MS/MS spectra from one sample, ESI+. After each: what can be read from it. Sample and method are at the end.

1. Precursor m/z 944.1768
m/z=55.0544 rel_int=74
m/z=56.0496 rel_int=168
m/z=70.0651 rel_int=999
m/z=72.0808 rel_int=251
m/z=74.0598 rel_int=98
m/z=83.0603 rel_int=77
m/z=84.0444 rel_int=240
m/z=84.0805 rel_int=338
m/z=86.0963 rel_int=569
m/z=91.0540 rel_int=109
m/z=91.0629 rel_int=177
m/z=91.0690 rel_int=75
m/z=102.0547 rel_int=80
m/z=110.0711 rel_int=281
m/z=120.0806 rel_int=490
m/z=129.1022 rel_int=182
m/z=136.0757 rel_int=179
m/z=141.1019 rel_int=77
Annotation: Small ions: 141.1019 C7H13N2O+, 136.0757 C8H10NO+, 129.1022 C6H13N2O+, 120.0806 C8H10N+, 110.0711 C5H8N3+, 102.0547 C4H8NO2+, 91.0540 C7H7+, 86.0963 C5H12N+, 84.0805 C5H10N+, 84.0444 C4H6NO+, 83.0603 C4H7N2+, 74.0598 C3H8NO+, 72.0808 C4H10N+, 70.0651 C4H8N+, 56.0496 C3H6N+, 55.0544 C4H7+. Commonly read as 136.0757 (tyrosine immonium), 120.0806 (phenylalanine immonium), 110.0711 (histidine immonium), though other structures fit. No confident formula. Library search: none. It comes off at 5.4 min.

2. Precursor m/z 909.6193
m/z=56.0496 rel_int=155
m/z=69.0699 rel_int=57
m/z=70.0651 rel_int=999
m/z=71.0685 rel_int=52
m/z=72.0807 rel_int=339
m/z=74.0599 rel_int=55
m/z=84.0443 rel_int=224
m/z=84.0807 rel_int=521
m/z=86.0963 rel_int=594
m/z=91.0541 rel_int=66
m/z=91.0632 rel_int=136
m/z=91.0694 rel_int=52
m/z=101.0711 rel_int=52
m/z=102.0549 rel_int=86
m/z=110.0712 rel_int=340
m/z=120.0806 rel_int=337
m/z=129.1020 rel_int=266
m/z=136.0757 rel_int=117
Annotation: Small ions: 136.0757 C8H10NO+, 129.1020 C6H13N2O+, 120.0806 C8H10N+, 110.0712 C5H8N3+, 102.0549 C4H8NO2+, 101.0711 C4H9N2O+, 91.0541 C7H7+, 86.0963 C5H12N+, 84.0807 C5H10N+, 84.0443 C4H6NO+, 74.0599 C3H8NO+, 72.0807 C4H10N+, 70.0651 C4H8N+, 69.0699 C5H9+, 56.0496 C3H6N+. Commonly read as 120.0806 (phenylalanine immonium), 110.0712 (histidine immonium), 86.0963 (leucine or isoleucine immonium), though other structures fit. No confident formula. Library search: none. It comes off at 5.3 min.

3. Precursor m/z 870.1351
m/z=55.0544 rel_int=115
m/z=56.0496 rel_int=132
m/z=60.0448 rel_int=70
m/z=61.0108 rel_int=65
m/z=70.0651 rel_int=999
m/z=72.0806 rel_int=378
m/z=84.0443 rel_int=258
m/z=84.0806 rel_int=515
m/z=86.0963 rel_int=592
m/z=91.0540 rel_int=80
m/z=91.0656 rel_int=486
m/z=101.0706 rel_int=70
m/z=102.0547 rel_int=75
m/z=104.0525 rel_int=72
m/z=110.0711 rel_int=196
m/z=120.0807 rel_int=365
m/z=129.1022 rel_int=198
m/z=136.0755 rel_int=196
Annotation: Small ions: 136.0755 C8H10NO+, 129.1022 C6H13N2O+, 120.0807 C8H10N+, 110.0711 C5H8N3+, 102.0547 C4H8NO2+, 101.0706 C4H9N2O+, 91.0540 C7H7+, 86.0963 C5H12N+, 84.0806 C5H10N+, 84.0443 C4H6NO+, 72.0806 C4H10N+, 70.0651 C4H8N+, 60.0448 C2H6NO+, 56.0496 C3H6N+, 55.0544 C4H7+. Commonly read as 136.0755 (tyrosine immonium), 120.0807 (phenylalanine immonium), 110.0711 (histidine immonium), though other structures fit. No confident formula. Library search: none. It comes off at 5.4 min.

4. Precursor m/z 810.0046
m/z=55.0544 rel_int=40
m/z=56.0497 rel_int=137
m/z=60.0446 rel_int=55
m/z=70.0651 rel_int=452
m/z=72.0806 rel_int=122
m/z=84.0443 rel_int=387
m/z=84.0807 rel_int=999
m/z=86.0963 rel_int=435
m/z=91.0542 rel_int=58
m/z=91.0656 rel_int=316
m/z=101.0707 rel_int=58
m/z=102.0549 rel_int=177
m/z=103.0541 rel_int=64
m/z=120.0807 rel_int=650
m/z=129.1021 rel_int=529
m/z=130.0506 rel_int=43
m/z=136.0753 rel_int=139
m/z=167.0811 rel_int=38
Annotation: Small ions: 136.0753 C8H10NO+, 129.1021 C6H13N2O+, 120.0807 C8H10N+, 103.0541 C8H7+, 102.0549 C4H8NO2+, 101.0707 C4H9N2O+, 91.0542 C7H7+, 86.0963 C5H12N+, 84.0807 C5H10N+, 84.0443 C4H6NO+, 72.0806 C4H10N+, 70.0651 C4H8N+, 60.0446 C2H6NO+, 56.0497 C3H6N+. Commonly read as 120.0807 (phenylalanine immonium), 86.0963 (leucine or isoleucine immonium), 84.0807 (lysine or pipecolate immonium), though other structures fit. No confident formula. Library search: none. It comes off at 5.3 min.

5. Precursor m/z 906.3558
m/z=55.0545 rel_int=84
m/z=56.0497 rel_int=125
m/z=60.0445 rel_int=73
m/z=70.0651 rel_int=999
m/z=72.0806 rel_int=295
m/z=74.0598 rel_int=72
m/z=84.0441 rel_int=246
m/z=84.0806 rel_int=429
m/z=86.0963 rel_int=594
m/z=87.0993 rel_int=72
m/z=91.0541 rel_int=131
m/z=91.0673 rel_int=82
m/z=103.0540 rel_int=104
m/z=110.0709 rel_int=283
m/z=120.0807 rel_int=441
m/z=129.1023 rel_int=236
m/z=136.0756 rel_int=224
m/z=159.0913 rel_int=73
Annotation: Small ions: 159.0913 C10H11N2+, 136.0756 C8H10NO+, 129.1023 C6H13N2O+, 120.0807 C8H10N+, 110.0709 C5H8N3+, 103.0540 C8H7+, 91.0541 C7H7+, 86.0963 C5H12N+, 84.0806 C5H10N+, 84.0441 C4H6NO+, 74.0598 C3H8NO+, 72.0806 C4H10N+, 70.0651 C4H8N+, 60.0445 C2H6NO+, 56.0497 C3H6N+, 55.0545 C4H7+. Commonly read as 136.0756 (tyrosine immonium), 120.0807 (phenylalanine immonium), 110.0709 (histidine immonium), though other structures fit. No confident formula. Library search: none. It comes off at 5.3 min.

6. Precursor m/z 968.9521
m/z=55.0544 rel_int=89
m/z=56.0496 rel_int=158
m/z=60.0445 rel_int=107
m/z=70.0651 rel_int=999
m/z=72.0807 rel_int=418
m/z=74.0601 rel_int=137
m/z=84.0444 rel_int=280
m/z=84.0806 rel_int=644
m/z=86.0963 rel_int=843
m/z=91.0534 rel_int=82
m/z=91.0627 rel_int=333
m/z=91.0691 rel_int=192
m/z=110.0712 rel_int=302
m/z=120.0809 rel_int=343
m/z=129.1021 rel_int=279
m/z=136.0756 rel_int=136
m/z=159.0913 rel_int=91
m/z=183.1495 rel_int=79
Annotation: Small ions: 159.0913 C10H11N2+, 136.0756 C8H10NO+, 129.1021 C6H13N2O+, 120.0809 C8H10N+, 110.0712 C5H8N3+, 86.0963 C5H12N+, 84.0806 C5H10N+, 84.0444 C4H6NO+, 74.0601 C3H8NO+, 72.0807 C4H10N+, 70.0651 C4H8N+, 60.0445 C2H6NO+, 56.0496 C3H6N+, 55.0544 C4H7+. Commonly read as 120.0809 (phenylalanine immonium), 110.0712 (histidine immonium), 86.0963 (leucine or isoleucine immonium), though other structures fit. No confident formula. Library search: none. It comes off at 5.4 min.

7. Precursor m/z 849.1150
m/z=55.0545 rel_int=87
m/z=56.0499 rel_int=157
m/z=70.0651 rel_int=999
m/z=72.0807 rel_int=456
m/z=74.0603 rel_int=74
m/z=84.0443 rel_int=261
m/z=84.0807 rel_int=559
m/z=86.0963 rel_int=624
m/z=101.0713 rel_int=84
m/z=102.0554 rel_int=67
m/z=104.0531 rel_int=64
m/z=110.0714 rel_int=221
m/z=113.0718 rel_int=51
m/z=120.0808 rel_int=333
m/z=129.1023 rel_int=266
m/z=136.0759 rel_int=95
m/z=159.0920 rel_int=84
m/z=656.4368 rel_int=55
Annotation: Small ions: 159.0920 C10H11N2+, 136.0759 C8H10NO+, 129.1023 C6H13N2O+, 120.0808 C8H10N+, 110.0714 C5H8N3+, 102.0554 C4H8NO2+, 101.0713 C4H9N2O+, 86.0963 C5H12N+, 84.0807 C5H10N+, 84.0443 C4H6NO+, 74.0603 C3H8NO+, 72.0807 C4H10N+, 70.0651 C4H8N+, 56.0499 C3H6N+, 55.0545 C4H7+. Commonly read as 120.0808 (phenylalanine immonium), 110.0714 (histidine immonium), 86.0963 (leucine or isoleucine immonium), though other structures fit. No confident formula. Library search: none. It comes off at 5.4 min.

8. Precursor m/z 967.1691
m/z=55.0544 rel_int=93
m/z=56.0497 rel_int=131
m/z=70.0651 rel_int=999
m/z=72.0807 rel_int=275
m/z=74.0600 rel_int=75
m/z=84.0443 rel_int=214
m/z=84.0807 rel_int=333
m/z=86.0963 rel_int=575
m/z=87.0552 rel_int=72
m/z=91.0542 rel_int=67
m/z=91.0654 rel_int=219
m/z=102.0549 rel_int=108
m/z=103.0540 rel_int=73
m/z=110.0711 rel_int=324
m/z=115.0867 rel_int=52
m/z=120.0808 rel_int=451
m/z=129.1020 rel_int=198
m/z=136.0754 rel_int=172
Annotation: Small ions: 136.0754 C8H10NO+, 129.1020 C6H13N2O+, 120.0808 C8H10N+, 115.0867 C5H11N2O+, 110.0711 C5H8N3+, 103.0540 C8H7+, 102.0549 C4H8NO2+, 91.0542 C7H7+, 87.0552 C3H7N2O+, 86.0963 C5H12N+, 84.0807 C5H10N+, 84.0443 C4H6NO+, 74.0600 C3H8NO+, 72.0807 C4H10N+, 70.0651 C4H8N+, 56.0497 C3H6N+, 55.0544 C4H7+. Commonly read as 136.0754 (tyrosine immonium), 120.0808 (phenylalanine immonium), 110.0711 (histidine immonium), though other structures fit. No confident formula. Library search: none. It comes off at 5.3 min.

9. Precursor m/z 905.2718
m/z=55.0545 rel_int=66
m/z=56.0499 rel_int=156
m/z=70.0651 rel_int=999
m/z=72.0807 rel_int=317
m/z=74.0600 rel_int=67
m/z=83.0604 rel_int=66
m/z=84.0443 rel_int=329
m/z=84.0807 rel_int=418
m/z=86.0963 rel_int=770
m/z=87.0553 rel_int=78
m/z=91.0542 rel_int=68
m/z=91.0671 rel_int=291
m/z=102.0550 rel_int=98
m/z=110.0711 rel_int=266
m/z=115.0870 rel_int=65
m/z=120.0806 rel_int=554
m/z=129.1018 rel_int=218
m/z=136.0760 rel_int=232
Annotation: Small ions: 136.0760 C8H10NO+, 129.1018 C6H13N2O+, 120.0806 C8H10N+, 115.0870 C5H11N2O+, 110.0711 C5H8N3+, 102.0550 C4H8NO2+, 91.0542 C7H7+, 87.0553 C3H7N2O+, 86.0963 C5H12N+, 84.0807 C5H10N+, 84.0443 C4H6NO+, 83.0604 C4H7N2+, 74.0600 C3H8NO+, 72.0807 C4H10N+, 70.0651 C4H8N+, 56.0499 C3H6N+, 55.0545 C4H7+. Commonly read as 136.0760 (tyrosine immonium), 120.0806 (phenylalanine immonium), 110.0711 (histidine immonium), though other structures fit. No confident formula. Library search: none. It comes off at 5.3 min.

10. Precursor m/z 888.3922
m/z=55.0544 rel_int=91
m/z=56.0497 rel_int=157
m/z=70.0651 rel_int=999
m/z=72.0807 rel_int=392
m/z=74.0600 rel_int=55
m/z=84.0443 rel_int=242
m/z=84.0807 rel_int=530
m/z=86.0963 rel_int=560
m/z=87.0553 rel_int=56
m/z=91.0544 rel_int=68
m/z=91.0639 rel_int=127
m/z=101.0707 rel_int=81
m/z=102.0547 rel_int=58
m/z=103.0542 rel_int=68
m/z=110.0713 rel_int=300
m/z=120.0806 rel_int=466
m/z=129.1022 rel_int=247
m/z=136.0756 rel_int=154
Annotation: Small ions: 136.0756 C8H10NO+, 129.1022 C6H13N2O+, 120.0806 C8H10N+, 110.0713 C5H8N3+, 103.0542 C8H7+, 102.0547 C4H8NO2+, 101.0707 C4H9N2O+, 91.0544 C7H7+, 87.0553 C3H7N2O+, 86.0963 C5H12N+, 84.0807 C5H10N+, 84.0443 C4H6NO+, 74.0600 C3H8NO+, 72.0807 C4H10N+, 70.0651 C4H8N+, 56.0497 C3H6N+, 55.0544 C4H7+. Commonly read as 136.0756 (tyrosine immonium), 120.0806 (phenylalanine immonium), 110.0713 (histidine immonium), though other structures fit. No confident formula. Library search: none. It comes off at 5.3 min.

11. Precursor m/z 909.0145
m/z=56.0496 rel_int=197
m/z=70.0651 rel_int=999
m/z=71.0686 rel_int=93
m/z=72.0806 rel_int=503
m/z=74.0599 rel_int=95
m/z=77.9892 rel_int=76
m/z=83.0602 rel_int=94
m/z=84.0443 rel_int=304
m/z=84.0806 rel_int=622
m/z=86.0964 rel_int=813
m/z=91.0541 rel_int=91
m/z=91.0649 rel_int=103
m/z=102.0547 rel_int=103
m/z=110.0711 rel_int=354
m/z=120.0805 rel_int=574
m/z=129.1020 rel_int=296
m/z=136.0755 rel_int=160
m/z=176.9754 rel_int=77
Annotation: Small ions: 136.0755 C8H10NO+, 129.1020 C6H13N2O+, 120.0805 C8H10N+, 110.0711 C5H8N3+, 102.0547 C4H8NO2+, 91.0541 C7H7+, 86.0964 C5H12N+, 84.0806 C5H10N+, 84.0443 C4H6NO+, 83.0602 C4H7N2+, 74.0599 C3H8NO+, 72.0806 C4H10N+, 70.0651 C4H8N+, 56.0496 C3H6N+. Commonly read as 136.0755 (tyrosine immonium), 120.0805 (phenylalanine immonium), 110.0711 (histidine immonium), though other structures fit. No confident formula. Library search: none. It comes off at 5.4 min.

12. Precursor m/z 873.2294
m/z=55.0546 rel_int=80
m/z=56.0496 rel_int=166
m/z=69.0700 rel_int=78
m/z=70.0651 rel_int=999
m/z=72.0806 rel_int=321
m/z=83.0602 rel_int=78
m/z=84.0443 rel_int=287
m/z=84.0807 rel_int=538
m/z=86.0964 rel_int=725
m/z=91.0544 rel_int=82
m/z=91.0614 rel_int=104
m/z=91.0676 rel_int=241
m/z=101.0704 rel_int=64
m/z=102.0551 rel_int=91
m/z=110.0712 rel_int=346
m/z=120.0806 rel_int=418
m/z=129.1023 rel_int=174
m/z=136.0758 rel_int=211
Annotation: Small ions: 136.0758 C8H10NO+, 129.1023 C6H13N2O+, 120.0806 C8H10N+, 110.0712 C5H8N3+, 102.0551 C4H8NO2+, 101.0704 C4H9N2O+, 91.0544 C7H7+, 86.0964 C5H12N+, 84.0807 C5H10N+, 84.0443 C4H6NO+, 83.0602 C4H7N2+, 72.0806 C4H10N+, 70.0651 C4H8N+, 69.0700 C5H9+, 56.0496 C3H6N+, 55.0546 C4H7+. Commonly read as 136.0758 (tyrosine immonium), 120.0806 (phenylalanine immonium), 110.0712 (histidine immonium), though other structures fit. No confident formula. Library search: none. It comes off at 5.4 min.

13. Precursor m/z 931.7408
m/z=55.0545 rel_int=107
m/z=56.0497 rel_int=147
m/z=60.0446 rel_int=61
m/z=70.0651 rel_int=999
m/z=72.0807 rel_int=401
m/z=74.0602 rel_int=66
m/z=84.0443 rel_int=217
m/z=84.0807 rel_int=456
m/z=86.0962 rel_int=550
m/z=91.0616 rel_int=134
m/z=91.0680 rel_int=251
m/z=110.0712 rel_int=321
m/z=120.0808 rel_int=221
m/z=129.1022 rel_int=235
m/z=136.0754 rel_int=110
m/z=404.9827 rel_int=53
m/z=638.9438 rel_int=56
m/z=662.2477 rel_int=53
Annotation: Small ions: 136.0754 C8H10NO+, 129.1022 C6H13N2O+, 120.0808 C8H10N+, 110.0712 C5H8N3+, 86.0962 C5H12N+, 84.0807 C5H10N+, 84.0443 C4H6NO+, 74.0602 C3H8NO+, 72.0807 C4H10N+, 70.0651 C4H8N+, 60.0446 C2H6NO+, 56.0497 C3H6N+, 55.0545 C4H7+. Commonly read as 120.0808 (phenylalanine immonium), 110.0712 (histidine immonium), 86.0962 (leucine or isoleucine immonium), though other structures fit. No confident formula. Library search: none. It comes off at 5.4 min.

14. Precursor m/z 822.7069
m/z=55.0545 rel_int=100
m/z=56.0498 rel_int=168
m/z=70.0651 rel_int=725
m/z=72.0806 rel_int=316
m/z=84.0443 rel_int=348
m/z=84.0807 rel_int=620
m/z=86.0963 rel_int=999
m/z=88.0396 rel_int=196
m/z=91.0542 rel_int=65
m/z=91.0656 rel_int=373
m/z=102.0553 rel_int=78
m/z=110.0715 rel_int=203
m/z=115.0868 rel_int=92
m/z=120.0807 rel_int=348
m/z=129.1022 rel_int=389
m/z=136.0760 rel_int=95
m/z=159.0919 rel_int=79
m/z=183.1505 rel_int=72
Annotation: Small ions: 159.0919 C10H11N2+, 136.0760 C8H10NO+, 129.1022 C6H13N2O+, 120.0807 C8H10N+, 115.0868 C5H11N2O+, 110.0715 C5H8N3+, 102.0553 C4H8NO2+, 91.0542 C7H7+, 88.0396 C3H6NO2+, 86.0963 C5H12N+, 84.0807 C5H10N+, 84.0443 C4H6NO+, 72.0806 C4H10N+, 70.0651 C4H8N+, 56.0498 C3H6N+, 55.0545 C4H7+. Commonly read as 120.0807 (phenylalanine immonium), 110.0715 (histidine immonium), 86.0963 (leucine or isoleucine immonium), though other structures fit. No confident formula. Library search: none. It comes off at 5.4 min.

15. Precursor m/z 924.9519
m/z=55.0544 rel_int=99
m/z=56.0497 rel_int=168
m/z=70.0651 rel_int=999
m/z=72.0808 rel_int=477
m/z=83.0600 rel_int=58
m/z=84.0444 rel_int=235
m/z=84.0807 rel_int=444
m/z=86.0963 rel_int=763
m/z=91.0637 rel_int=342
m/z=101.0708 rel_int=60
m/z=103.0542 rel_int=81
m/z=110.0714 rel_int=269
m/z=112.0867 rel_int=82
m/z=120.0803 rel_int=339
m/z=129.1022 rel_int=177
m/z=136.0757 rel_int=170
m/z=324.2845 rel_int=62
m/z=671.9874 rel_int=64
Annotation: Small ions: 136.0757 C8H10NO+, 129.1022 C6H13N2O+, 120.0803 C8H10N+, 112.0867 C5H10N3+, 110.0714 C5H8N3+, 103.0542 C8H7+, 101.0708 C4H9N2O+, 86.0963 C5H12N+, 84.0807 C5H10N+, 84.0444 C4H6NO+, 83.0600 C4H7N2+, 72.0808 C4H10N+, 70.0651 C4H8N+, 56.0497 C3H6N+, 55.0544 C4H7+. Commonly read as 136.0757 (tyrosine immonium), 120.0803 (phenylalanine immonium), 110.0714 (histidine immonium), though other structures fit. No confident formula. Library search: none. It comes off at 5.4 min.

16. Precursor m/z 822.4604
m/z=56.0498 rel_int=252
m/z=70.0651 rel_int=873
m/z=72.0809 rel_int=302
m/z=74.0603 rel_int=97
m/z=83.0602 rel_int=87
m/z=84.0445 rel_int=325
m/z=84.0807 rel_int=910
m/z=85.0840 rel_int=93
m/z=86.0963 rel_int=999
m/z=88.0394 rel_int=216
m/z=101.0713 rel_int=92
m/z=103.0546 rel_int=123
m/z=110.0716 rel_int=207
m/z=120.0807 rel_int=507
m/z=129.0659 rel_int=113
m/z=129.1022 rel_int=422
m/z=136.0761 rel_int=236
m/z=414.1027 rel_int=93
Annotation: Small ions: 136.0761 C8H10NO+, 129.1022 C6H13N2O+, 129.0659 C5H9N2O2+, 120.0807 C8H10N+, 110.0716 C5H8N3+, 103.0546 C8H7+, 101.0713 C4H9N2O+, 88.0394 C3H6NO2+, 86.0963 C5H12N+, 84.0807 C5H10N+, 84.0445 C4H6NO+, 83.0602 C4H7N2+, 74.0603 C3H8NO+, 72.0809 C4H10N+, 70.0651 C4H8N+, 56.0498 C3H6N+. Commonly read as 136.0761 (tyrosine immonium), 120.0807 (phenylalanine immonium), 110.0716 (histidine immonium), though other structures fit. No confident formula. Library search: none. It comes off at 5.4 min.

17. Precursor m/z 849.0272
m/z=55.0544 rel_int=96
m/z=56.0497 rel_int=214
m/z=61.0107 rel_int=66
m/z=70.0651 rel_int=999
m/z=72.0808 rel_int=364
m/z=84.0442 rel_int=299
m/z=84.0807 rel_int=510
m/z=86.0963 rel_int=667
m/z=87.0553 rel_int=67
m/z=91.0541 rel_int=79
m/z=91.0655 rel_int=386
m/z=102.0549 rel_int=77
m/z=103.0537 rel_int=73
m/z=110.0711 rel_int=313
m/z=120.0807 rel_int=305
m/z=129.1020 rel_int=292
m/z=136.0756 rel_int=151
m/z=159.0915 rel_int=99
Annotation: Small ions: 159.0915 C10H11N2+, 136.0756 C8H10NO+, 129.1020 C6H13N2O+, 120.0807 C8H10N+, 110.0711 C5H8N3+, 103.0537 C8H7+, 102.0549 C4H8NO2+, 91.0541 C7H7+, 87.0553 C3H7N2O+, 86.0963 C5H12N+, 84.0807 C5H10N+, 84.0442 C4H6NO+, 72.0808 C4H10N+, 70.0651 C4H8N+, 56.0497 C3H6N+, 55.0544 C4H7+. Commonly read as 136.0756 (tyrosine immonium), 120.0807 (phenylalanine immonium), 110.0711 (histidine immonium), though other structures fit. No confident formula. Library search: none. It comes off at 5.4 min.

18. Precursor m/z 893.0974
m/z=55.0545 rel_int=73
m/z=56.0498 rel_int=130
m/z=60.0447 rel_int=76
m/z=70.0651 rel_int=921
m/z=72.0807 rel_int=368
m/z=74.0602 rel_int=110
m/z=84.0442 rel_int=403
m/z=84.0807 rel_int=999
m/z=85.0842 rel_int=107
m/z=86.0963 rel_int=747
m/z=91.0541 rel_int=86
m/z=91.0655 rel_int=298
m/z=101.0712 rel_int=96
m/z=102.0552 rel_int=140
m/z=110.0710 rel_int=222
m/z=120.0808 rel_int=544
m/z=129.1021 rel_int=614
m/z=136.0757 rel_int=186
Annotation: Small ions: 136.0757 C8H10NO+, 129.1021 C6H13N2O+, 120.0808 C8H10N+, 110.0710 C5H8N3+, 102.0552 C4H8NO2+, 101.0712 C4H9N2O+, 91.0541 C7H7+, 86.0963 C5H12N+, 84.0807 C5H10N+, 84.0442 C4H6NO+, 74.0602 C3H8NO+, 72.0807 C4H10N+, 70.0651 C4H8N+, 60.0447 C2H6NO+, 56.0498 C3H6N+, 55.0545 C4H7+. Commonly read as 136.0757 (tyrosine immonium), 120.0808 (phenylalanine immonium), 110.0710 (histidine immonium), though other structures fit. No confident formula. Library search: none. It comes off at 5.3 min.

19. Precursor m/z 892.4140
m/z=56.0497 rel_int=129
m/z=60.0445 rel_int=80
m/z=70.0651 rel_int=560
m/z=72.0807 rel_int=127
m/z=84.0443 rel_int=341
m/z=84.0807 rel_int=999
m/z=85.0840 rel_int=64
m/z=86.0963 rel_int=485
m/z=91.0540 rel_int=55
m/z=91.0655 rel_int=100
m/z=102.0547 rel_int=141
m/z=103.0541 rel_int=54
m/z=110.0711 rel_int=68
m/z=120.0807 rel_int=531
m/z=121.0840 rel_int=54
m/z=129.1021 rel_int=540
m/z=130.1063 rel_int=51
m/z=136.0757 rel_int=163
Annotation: Small ions: 136.0757 C8H10NO+, 129.1021 C6H13N2O+, 120.0807 C8H10N+, 110.0711 C5H8N3+, 103.0541 C8H7+, 102.0547 C4H8NO2+, 91.0540 C7H7+, 86.0963 C5H12N+, 84.0807 C5H10N+, 84.0443 C4H6NO+, 72.0807 C4H10N+, 70.0651 C4H8N+, 60.0445 C2H6NO+, 56.0497 C3H6N+. Commonly read as 136.0757 (tyrosine immonium), 120.0807 (phenylalanine immonium), 86.0963 (leucine or isoleucine immonium), though other structures fit. No confident formula. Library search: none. It comes off at 5.3 min.

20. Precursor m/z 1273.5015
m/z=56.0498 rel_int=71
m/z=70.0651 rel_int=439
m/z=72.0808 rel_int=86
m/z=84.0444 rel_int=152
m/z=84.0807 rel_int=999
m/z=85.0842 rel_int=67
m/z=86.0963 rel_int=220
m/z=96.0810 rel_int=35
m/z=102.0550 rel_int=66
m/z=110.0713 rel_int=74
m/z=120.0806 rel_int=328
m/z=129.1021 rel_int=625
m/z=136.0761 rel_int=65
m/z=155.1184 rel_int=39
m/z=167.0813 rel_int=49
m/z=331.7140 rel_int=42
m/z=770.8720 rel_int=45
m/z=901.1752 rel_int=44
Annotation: Small ions: 136.0761 C8H10NO+, 129.1021 C6H13N2O+, 120.0806 C8H10N+, 110.0713 C5H8N3+, 102.0550 C4H8NO2+, 86.0963 C5H12N+, 84.0807 C5H10N+, 84.0444 C4H6NO+, 72.0808 C4H10N+, 70.0651 C4H8N+, 56.0498 C3H6N+. Commonly read as 120.0806 (phenylalanine immonium), 86.0963 (leucine or isoleucine immonium), 84.0807 (lysine or pipecolate immonium), though other structures fit. No confident formula. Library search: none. It comes off at 5.3 min.

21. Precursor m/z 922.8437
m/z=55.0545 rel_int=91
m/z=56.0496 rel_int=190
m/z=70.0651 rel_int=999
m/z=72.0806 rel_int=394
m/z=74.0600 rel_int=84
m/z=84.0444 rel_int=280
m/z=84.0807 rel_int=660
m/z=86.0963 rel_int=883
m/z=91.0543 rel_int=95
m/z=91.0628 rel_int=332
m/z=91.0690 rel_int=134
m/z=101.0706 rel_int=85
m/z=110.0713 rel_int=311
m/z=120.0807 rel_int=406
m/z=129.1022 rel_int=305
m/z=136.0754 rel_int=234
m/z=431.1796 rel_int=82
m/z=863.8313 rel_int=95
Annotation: Small ions: 136.0754 C8H10NO+, 129.1022 C6H13N2O+, 120.0807 C8H10N+, 110.0713 C5H8N3+, 101.0706 C4H9N2O+, 91.0543 C7H7+, 86.0963 C5H12N+, 84.0807 C5H10N+, 84.0444 C4H6NO+, 74.0600 C3H8NO+, 72.0806 C4H10N+, 70.0651 C4H8N+, 56.0496 C3H6N+, 55.0545 C4H7+. Commonly read as 136.0754 (tyrosine immonium), 120.0807 (phenylalanine immonium), 110.0713 (histidine immonium), though other structures fit. No confident formula. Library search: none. It comes off at 5.4 min.

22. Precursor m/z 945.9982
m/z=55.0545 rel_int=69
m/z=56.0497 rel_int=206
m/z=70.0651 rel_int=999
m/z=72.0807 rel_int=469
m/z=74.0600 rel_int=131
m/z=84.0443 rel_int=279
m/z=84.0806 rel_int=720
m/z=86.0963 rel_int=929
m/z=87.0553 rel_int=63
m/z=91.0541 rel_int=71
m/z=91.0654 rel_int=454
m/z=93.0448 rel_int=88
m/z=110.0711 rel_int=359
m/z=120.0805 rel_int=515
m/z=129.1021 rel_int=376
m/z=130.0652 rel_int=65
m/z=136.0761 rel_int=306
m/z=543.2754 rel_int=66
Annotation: Small ions: 136.0761 C8H10NO+, 130.0652 C9H8N+, 129.1021 C6H13N2O+, 120.0805 C8H10N+, 110.0711 C5H8N3+, 93.0448 C5H5N2+, 91.0541 C7H7+, 87.0553 C3H7N2O+, 86.0963 C5H12N+, 84.0806 C5H10N+, 84.0443 C4H6NO+, 74.0600 C3H8NO+, 72.0807 C4H10N+, 70.0651 C4H8N+, 56.0497 C3H6N+, 55.0545 C4H7+. Commonly read as 136.0761 (tyrosine immonium), 120.0805 (phenylalanine immonium), 110.0711 (histidine immonium), though other structures fit. No confident formula. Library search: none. It comes off at 5.3 min.

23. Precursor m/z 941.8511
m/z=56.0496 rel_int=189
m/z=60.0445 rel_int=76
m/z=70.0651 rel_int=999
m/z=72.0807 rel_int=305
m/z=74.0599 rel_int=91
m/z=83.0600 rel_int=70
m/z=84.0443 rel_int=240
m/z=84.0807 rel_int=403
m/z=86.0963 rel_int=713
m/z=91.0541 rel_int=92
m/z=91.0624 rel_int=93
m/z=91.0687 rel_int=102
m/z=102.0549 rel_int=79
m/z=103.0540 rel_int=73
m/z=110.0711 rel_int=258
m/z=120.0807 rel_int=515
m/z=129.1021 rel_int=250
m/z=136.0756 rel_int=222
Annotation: Small ions: 136.0756 C8H10NO+, 129.1021 C6H13N2O+, 120.0807 C8H10N+, 110.0711 C5H8N3+, 103.0540 C8H7+, 102.0549 C4H8NO2+, 91.0541 C7H7+, 86.0963 C5H12N+, 84.0807 C5H10N+, 84.0443 C4H6NO+, 83.0600 C4H7N2+, 74.0599 C3H8NO+, 72.0807 C4H10N+, 70.0651 C4H8N+, 60.0445 C2H6NO+, 56.0496 C3H6N+. Commonly read as 136.0756 (tyrosine immonium), 120.0807 (phenylalanine immonium), 110.0711 (histidine immonium), though other structures fit. No confident formula. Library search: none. It comes off at 5.3 min.

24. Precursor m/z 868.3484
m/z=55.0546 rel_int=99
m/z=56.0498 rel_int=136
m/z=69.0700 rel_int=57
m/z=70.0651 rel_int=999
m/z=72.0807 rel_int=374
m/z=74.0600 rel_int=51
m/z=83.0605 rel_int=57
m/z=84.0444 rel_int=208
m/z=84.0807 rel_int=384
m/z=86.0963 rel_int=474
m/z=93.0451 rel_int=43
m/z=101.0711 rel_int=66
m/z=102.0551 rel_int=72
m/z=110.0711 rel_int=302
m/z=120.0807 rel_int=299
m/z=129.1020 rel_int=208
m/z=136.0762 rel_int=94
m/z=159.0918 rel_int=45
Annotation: Small ions: 129.1020 C6H13N2O+, 120.0807 C8H10N+, 110.0711 C5H8N3+, 102.0551 C4H8NO2+, 101.0711 C4H9N2O+, 86.0963 C5H12N+, 84.0807 C5H10N+, 84.0444 C4H6NO+, 83.0605 C4H7N2+, 74.0600 C3H8NO+, 72.0807 C4H10N+, 70.0651 C4H8N+, 69.0700 C5H9+, 56.0498 C3H6N+, 55.0546 C4H7+. Commonly read as 120.0807 (phenylalanine immonium), 110.0711 (histidine immonium), 86.0963 (leucine or isoleucine immonium), though other structures fit. No confident formula. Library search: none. It comes off at 5.3 min.

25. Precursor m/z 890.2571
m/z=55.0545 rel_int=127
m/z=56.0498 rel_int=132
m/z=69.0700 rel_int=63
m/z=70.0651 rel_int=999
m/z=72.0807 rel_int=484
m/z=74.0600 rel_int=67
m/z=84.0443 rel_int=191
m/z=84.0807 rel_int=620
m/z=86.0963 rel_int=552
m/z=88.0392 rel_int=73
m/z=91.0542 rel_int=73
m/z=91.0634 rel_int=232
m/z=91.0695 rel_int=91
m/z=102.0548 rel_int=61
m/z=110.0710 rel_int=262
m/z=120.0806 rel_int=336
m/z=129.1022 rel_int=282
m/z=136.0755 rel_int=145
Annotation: Small ions: 136.0755 C8H10NO+, 129.1022 C6H13N2O+, 120.0806 C8H10N+, 110.0710 C5H8N3+, 102.0548 C4H8NO2+, 91.0542 C7H7+, 88.0392 C3H6NO2+, 86.0963 C5H12N+, 84.0807 C5H10N+, 84.0443 C4H6NO+, 74.0600 C3H8NO+, 72.0807 C4H10N+, 70.0651 C4H8N+, 69.0700 C5H9+, 56.0498 C3H6N+, 55.0545 C4H7+. Commonly read as 120.0806 (phenylalanine immonium), 110.0710 (histidine immonium), 86.0963 (leucine or isoleucine immonium), though other structures fit. No confident formula. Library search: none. It comes off at 5.4 min.

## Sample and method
Organism or sample type: Mus musculus
Acquired on: Q Exactive
Genotype: Baat knockout
Extract: 70% methanol
Material: kidney
Dataset: BAAT knockout mouse metabolome
